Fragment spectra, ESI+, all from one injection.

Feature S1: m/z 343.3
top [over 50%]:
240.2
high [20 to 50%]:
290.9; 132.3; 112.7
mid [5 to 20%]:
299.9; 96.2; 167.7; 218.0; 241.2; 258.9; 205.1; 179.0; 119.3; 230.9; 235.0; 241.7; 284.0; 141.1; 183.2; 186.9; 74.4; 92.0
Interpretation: Composition C19H39N2O3+; not identified further. This scan alone may not settle the call. Eluted at 5.5 min.

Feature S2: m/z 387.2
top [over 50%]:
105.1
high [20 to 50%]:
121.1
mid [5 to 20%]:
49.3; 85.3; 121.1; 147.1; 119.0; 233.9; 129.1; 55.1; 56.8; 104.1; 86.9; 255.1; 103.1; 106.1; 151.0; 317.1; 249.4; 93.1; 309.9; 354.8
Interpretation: Ion formula probably C22H27O6+. This scan alone may not settle the call. Eluted at 5.8 min.

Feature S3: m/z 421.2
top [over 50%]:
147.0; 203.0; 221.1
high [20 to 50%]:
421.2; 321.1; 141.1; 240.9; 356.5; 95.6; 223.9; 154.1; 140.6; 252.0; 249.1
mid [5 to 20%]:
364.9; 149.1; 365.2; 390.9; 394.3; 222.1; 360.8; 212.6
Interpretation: Ion formula probably C18H39NaO7P+. This scan alone may not settle the call. Eluted at 6.9 min.

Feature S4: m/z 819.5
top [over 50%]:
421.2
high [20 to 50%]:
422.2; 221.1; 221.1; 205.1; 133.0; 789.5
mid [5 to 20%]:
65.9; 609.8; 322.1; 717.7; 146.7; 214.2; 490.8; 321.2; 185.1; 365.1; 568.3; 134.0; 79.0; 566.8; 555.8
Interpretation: [2M+Na]+ of C18H39O7P; probably Tri(butoxyethyl)phosphate, CCCCOCCOP(=O)(OCCOCCCC)OCCOCCCC or a near isomer. This ion alone may not settle the call. Eluted at 6.9 min.

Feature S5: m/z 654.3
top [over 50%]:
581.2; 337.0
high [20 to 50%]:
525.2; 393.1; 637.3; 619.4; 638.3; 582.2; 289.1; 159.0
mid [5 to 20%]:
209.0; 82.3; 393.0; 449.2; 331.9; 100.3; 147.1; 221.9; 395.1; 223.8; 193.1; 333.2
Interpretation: Ion formula probably C33H54NO8P2+. This spectrum alone may not be enough to confirm it. Eluted at 7.9 min.

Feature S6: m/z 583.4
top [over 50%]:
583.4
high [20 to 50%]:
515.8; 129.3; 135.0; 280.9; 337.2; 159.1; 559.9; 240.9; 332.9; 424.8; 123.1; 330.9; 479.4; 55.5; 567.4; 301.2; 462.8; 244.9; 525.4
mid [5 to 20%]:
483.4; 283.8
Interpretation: Ion formula probably C36H55O6+. This spectrum alone may not be enough to confirm it. Eluted at 8.1 min.

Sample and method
Species named by the depositors: Actinomyces
Acquired on: maXis
Data set: ICBG Stuffs Upload
Repository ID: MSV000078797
